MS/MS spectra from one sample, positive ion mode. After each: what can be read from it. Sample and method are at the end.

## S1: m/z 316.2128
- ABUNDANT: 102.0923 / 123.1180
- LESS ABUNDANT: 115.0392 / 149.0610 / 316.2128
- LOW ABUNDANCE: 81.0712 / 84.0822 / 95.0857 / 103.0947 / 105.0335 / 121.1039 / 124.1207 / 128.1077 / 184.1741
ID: Likely formula C16H29NO5 ([M+H]+, ion C16H30NO5+). Class: Fatty Acyls. Retention 2.3 min.
Candidates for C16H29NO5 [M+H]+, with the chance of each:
  COC(=O)CCC(=O)OCCN1C(C)(C)CC(O)CC1(C)C: 0.11
  CC1(C)CC(OC(=O)CCCC(=O)O)CC(C)(C)N1CCO (in silico): 0.03
  COC(=O)CCC(=O)OC1CC(C)(C)N(CCO)C(C)(C)C1 (in silico): 0.03
  none of these: 0.83
Peak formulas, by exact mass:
  81.0712 C6H9+
  84.0822 C5H10N+
  102.0923 C5H12NO+
  105.0335 C7H5O+
  115.0392 C5H7O3+
  123.1180 C9H15+
  128.1077 C7H14NO+
  149.0610 C9H9O2+
  316.2128 C16H30NO5+ precursor

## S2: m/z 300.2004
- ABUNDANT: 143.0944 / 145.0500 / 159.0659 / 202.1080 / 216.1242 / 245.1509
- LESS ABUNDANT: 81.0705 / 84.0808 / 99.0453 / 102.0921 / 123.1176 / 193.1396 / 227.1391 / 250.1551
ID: Small ions: 123.1176 C9H15+, 102.0921 C5H12NO+, 99.0453 C5H7O2+, 84.0808 C5H10N+, 81.0705 C6H9+. Retention 2.6 min.

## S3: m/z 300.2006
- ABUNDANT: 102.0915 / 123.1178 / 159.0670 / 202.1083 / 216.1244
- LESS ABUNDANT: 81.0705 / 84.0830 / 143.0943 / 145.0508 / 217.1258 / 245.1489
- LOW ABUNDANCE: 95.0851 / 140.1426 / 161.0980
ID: Small ions: 123.1178 C9H15+, 81.0705 C6H9+. Retention 2.6 min.

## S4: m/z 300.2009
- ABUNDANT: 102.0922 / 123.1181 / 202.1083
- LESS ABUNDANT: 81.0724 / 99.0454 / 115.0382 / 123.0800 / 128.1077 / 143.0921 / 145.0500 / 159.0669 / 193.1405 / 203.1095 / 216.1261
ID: Probably not a sample metabolite as such: magnesium adduct ion, MgC12H31NO4Na+. Retention 2.7 min.

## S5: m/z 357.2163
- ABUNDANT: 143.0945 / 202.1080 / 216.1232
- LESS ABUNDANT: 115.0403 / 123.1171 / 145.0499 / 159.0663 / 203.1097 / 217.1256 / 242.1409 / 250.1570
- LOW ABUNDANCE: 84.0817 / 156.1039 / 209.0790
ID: Probably not a sample metabolite as such: magnesium adduct ion, MgC17H34N2O2Cl+. Retention 3.0 min.

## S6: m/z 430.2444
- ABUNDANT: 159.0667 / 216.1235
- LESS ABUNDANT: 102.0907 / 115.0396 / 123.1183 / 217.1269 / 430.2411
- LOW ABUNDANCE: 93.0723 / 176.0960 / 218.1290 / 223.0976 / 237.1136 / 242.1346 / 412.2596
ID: Likely COC(=O)CCC(=O)OCCN1C(C)(C)CC(OC(=O)CCC(=O)OC)CC1(C)C (C21H35NO8, [M+H]+). Class: Carboxylic acids and derivatives. Retention 3.0 min.
Candidates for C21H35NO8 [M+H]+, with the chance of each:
  COC(=O)CCC(=O)OCCN1C(C)(C)CC(OC(=O)CCC(=O)OC)CC1(C)C: 0.77
  none of these: 0.23
Peak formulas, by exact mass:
  115.0396 C5H7O3+ from *C(=O)CCC(=O)OC
  123.1183 C9H15+
  159.0667 C7H11O4+ from *CCOC(=O)CCC(=O)OC
  216.1235 C10H18NO4+
  223.0976 C12H15O4+
  237.1136 C13H17O4+
  430.2411 C21H36NO8+ precursor

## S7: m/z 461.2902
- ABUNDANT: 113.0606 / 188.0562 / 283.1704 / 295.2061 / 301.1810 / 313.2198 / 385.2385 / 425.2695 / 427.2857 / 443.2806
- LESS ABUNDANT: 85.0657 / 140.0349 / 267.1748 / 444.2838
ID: Tentative composition C27H41O6+. Retention 3.5 min.
Peak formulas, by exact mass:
  85.0657 C5H9O+
  113.0606 C6H9O2+
  267.1748 C19H23O+
  283.1704 C19H23O2+
  295.2061 C21H27O+
  301.1810 C19H25O3+
  385.2385 C24H33O4+
  425.2695 C27H37O4+
  443.2806 C27H39O5+

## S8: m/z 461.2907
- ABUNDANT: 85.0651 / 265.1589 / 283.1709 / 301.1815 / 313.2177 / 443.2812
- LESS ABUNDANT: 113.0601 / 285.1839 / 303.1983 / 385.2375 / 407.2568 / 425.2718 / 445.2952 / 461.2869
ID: Likely formula C27H40O6 ([M+H]+, ion C27H41O6+). Class: Steroids and steroid derivatives. Retention 3.6 min.
Peak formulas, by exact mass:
  85.0651 C5H9O+
  113.0601 C6H9O2+
  283.1709 C19H23O2+
  301.1815 C19H25O3+
  303.1983 C19H27O3+
  313.2177 C21H29O2+
  425.2718 C27H37O4+
  443.2812 C27H39O5+
  461.2869 C27H41O6+ precursor

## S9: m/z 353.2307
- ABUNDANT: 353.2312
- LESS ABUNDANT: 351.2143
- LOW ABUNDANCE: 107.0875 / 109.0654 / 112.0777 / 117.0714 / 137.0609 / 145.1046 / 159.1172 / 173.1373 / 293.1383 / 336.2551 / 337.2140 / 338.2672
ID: Small ions: 159.1172 C12H15+, 109.0654 C7H9O+. Retention 3.7 min.

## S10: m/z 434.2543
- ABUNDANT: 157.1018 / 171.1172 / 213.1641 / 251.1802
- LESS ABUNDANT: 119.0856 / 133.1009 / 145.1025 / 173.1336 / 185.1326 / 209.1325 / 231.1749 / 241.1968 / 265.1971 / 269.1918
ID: Mass differences fit C8H13NO5 to 231.1749. Small ions: 173.1336 C13H17+, 171.1172 C13H15+, 157.1018 C12H13+, 145.1025 C11H13+, 119.0856 C9H11+. Retention 3.7 min.

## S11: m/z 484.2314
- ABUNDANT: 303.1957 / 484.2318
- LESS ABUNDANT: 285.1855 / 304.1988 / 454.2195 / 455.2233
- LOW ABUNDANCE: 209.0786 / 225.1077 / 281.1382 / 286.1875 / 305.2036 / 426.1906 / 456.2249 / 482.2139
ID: Unknown. Retention 3.8 min.

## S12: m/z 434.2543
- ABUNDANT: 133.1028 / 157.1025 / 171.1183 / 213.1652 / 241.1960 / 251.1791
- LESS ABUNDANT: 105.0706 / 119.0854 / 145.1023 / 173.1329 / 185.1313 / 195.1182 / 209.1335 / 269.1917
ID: Small ions: 173.1329 C13H17+, 171.1183 C13H15+, 157.1025 C12H13+, 145.1023 C11H13+, 105.0706 C8H9+. Retention 3.8 min.

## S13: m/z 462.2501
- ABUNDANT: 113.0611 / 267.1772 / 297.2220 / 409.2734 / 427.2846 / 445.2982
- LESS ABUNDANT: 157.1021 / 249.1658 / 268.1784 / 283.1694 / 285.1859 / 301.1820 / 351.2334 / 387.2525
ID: Small ions: 157.1021 C12H13+. Retention 3.8 min.

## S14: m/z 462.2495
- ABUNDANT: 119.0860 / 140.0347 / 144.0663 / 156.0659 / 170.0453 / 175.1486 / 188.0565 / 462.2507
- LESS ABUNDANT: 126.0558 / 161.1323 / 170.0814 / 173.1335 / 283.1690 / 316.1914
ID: Tentative composition C25H36NO7+. Another ion of the same compound would help confirm this. Retention 3.8 min.
Peak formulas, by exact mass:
  119.0860 C9H11+
  126.0558 C6H8NO2+
  140.0347 C6H6NO3+
  144.0663 C6H10NO3+
  156.0659 C7H10NO3+
  170.0453 C7H8NO4+
  170.0814 C8H12NO3+
  173.1335 C13H17+
  175.1486 C13H19+
  188.0565 C7H10NO5+
  316.1914 C19H26NO3+
  462.2507 C25H36NO7+ precursor

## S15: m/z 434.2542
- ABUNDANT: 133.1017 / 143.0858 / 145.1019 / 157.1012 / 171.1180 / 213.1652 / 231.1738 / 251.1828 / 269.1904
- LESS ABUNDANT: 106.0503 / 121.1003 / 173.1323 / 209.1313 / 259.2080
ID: Mass differences fit C8H13NO5 to 231.1738. Small ions: 171.1180 C13H15+, 145.1019 C11H13+, 143.0858 C11H11+, 133.1017 C10H13+, 106.0503 C3H8NO3+. Retention 3.9 min.

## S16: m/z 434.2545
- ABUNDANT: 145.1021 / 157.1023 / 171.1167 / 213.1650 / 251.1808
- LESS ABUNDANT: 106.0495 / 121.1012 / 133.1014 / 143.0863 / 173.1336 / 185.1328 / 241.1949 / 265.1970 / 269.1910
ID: Small ions: 173.1336 C13H17+, 157.1023 C12H13+, 145.1021 C11H13+, 143.0863 C11H11+, 133.1014 C10H13+, 121.1012 C9H13+. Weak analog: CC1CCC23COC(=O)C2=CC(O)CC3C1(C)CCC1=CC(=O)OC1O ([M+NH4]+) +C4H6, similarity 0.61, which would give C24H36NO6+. Retention 3.9 min.

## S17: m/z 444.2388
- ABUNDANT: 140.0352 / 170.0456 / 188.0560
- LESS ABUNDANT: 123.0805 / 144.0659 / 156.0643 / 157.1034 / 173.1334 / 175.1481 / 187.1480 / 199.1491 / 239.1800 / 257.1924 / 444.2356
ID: Tentative composition C25H34NO6+. Retention 3.9 min.
Peak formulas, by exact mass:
  123.0805 C8H11O+
  140.0352 C6H6NO3+
  144.0659 C6H10NO3+
  170.0456 C7H8NO4+
  173.1334 C13H17+
  188.0560 C7H10NO5+
  199.1491 C15H19+
  239.1800 C18H23+
  257.1924 C18H25O+
  444.2356 C25H34NO6+ precursor

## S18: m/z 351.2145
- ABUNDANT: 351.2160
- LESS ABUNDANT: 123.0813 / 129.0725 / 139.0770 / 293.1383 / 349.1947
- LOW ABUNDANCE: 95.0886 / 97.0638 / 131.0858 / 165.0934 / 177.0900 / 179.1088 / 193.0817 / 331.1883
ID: Small ions: 131.0858 C10H11+, 123.0813 C8H11O+. Retention 3.9 min.

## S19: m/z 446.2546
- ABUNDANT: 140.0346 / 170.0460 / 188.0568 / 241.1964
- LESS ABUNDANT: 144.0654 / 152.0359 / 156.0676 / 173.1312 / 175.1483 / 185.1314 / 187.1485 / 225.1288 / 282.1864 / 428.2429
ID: Likely formula C25H35NO6 ([M+H]+, ion C25H36NO6+). Retention 4.0 min.
Peak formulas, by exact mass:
  140.0346 C6H6NO3+
  144.0654 C6H10NO3+
  152.0359 C7H6NO3+
  170.0460 C7H8NO4+
  175.1483 C13H19+
  187.1485 C14H19+
  188.0568 C7H10NO5+
  225.1288 C16H17O+
  241.1964 C18H25+
  282.1864 C19H24NO+

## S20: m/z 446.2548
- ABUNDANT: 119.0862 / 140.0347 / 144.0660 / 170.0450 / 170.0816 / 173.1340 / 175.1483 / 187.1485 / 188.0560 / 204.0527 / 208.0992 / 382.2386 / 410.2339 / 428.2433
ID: Likely formula C25H35NO6 ([M+H]+, ion C25H36NO6+). Retention 4.0 min.
Candidates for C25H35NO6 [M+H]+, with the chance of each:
  CC=C(C)C1C=CC2CC(C)CC(C)C2C1C(O)=C1C(=O)NC(CC(C)(O)C(=O)O)C1=O: 0.07
  Neopestalotin D, CC=CC1C(C)=CC2CC(COC(C)=O)CCC2C1(C)C(O)=C1C(=O)NC(C(C)O)C1=O: 0.04
  none of these: 0.89
Peak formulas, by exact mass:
  119.0862 C9H11+
  140.0347 C6H6NO3+
  144.0660 C6H10NO3+
  170.0450 C7H8NO4+
  170.0816 C8H12NO3+
  173.1340 C13H17+
  175.1483 C13H19+
  187.1485 C14H19+
  188.0560 C7H10NO5+
  382.2386 C24H32NO3+
  410.2339 C25H32NO4+

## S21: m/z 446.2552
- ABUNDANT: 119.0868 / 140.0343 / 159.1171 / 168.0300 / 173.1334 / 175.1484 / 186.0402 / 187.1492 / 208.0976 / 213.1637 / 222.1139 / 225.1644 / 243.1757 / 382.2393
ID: [M+H]+ of C25H35NO6; best candidate, uncertain: CC=C(C)C1C=CC2CC(C)CC(C)C2C1C(O)=C1C(=O)NC(CC(C)(O)C(=O)O)C1=O. Retention 4.1 min.
Candidates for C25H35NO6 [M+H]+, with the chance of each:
  CC=C(C)C1C=CC2CC(C)CC(C)C2C1C(O)=C1C(=O)NC(CC(C)(O)C(=O)O)C1=O: 0.54
  CC=C(C)C=CC=CCC(C)CC(C)C=CC(=O)C1C(=O)NC(CC(C)(O)C(=O)O)C1=O: 0.12
  Neopestalotin D, CC=CC1C(C)=CC2CC(COC(C)=O)CCC2C1(C)C(O)=C1C(=O)NC(C(C)O)C1=O: 0.08
  none of these: 0.26
Peak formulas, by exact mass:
  119.0868 C9H11+
  140.0343 C6H6NO3+
  159.1171 C12H15+
  168.0300 C7H6NO4+
  173.1334 C13H17+
  175.1484 C13H19+
  186.0402 C7H8NO5+
  187.1492 C14H19+
  208.0976 C11H14NO3+
  222.1139 C12H16NO3+
  225.1644 C17H21+
  243.1757 C17H23O+
  382.2393 C24H32NO3+

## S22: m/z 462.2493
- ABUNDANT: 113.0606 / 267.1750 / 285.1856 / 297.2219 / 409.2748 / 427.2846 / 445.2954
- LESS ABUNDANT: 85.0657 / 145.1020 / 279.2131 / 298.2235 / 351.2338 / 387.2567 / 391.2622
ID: Tentative composition C25H36NO7+. Another ion of the same compound would help confirm this. Retention 4.1 min.
Peak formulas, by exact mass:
  85.0657 C5H9O+
  113.0606 C6H9O2+
  145.1020 C11H13+
  267.1750 C19H23O+
  279.2131 C21H27+
  285.1856 C19H25O2+
  297.2219 C21H29O+
  351.2338 C24H31O2+
  387.2567 C24H35O4+

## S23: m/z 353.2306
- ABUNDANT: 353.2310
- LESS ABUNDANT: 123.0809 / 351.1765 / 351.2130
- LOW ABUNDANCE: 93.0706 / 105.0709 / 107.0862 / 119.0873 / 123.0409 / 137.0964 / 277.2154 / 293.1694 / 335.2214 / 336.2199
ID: Tentative composition C18H34NaO5+. Another ion of the same compound would help confirm this. Retention 4.1 min.

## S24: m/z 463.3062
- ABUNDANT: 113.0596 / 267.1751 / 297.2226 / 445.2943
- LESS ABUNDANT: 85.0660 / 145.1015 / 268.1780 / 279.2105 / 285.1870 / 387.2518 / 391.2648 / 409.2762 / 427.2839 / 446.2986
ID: Likely formula C27H42O6 ([M+H]+, ion C27H43O6+). Retention 4.1 min.

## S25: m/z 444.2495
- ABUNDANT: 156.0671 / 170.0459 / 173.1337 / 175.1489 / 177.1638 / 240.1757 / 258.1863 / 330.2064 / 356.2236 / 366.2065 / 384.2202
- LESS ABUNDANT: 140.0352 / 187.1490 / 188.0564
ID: Small ions: 173.1337 C13H17+, 170.0459 C7H8NO4+, 156.0671 C7H10NO3+, 140.0352 C6H6NO3+. Retention 4.1 min.

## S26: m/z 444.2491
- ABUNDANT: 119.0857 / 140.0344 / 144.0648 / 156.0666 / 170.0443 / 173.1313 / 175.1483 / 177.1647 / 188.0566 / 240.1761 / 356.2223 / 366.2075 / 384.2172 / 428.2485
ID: Small ions: 156.0666 C7H10NO3+, 140.0344 C6H6NO3+, 119.0857 C9H11+. Retention 4.2 min.

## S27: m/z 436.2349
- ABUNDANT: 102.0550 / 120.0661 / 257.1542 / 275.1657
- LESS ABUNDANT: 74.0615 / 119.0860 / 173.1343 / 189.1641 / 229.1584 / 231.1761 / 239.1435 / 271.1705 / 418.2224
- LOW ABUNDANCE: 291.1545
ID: Likely formula C23H33NO7 ([M+H]+, ion C23H34NO7+). Retention 4.2 min.
Peak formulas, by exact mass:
  102.0550 C4H8NO2+
  119.0860 C9H11+
  120.0661 C4H10NO3+
  173.1343 C13H17+
  189.1641 C14H21+
  231.1761 C16H23O+
  239.1435 C17H19O+
  257.1542 C17H21O2+
  271.1705 C18H23O2+
  275.1657 C17H23O3+

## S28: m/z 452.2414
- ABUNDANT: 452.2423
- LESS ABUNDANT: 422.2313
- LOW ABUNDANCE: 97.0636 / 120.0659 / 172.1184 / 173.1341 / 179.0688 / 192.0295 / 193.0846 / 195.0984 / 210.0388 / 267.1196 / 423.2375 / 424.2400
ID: Likely formula C25H35NO5 ([M+Na]+, ion C25H35NNaO5+). A better scan would help confirm this. Retention 4.3 min.
Peak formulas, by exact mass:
  97.0636 C4H10NaO+
  120.0659 C4H10NO3+
  173.1341 C13H17+
  179.0688 C8H12NaO3+
  192.0295 C9H6NO4+
  193.0846 C9H14NaO3+
  210.0388 C7H9NNaO5+
  422.2313 C24H33NNaO4+
  452.2423 C25H35NNaO5+ precursor

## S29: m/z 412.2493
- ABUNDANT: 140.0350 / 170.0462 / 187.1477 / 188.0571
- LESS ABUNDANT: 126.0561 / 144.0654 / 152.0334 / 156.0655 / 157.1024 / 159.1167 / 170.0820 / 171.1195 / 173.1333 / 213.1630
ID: Composition C25H34NO4+; not identified further. Another ion of the same compound would help confirm this. Retention 4.4 min.

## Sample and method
Organism or sample type: Ochroconis constricta
Acquired on: impact HD
Preparation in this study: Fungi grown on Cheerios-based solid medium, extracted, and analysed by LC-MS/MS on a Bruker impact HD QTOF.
Medium: Cheerios-based medium
Material: fungal culture extract
Project: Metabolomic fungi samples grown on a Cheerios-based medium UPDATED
Keywords: Metabolomic, fungi, Microbes, Cheerios
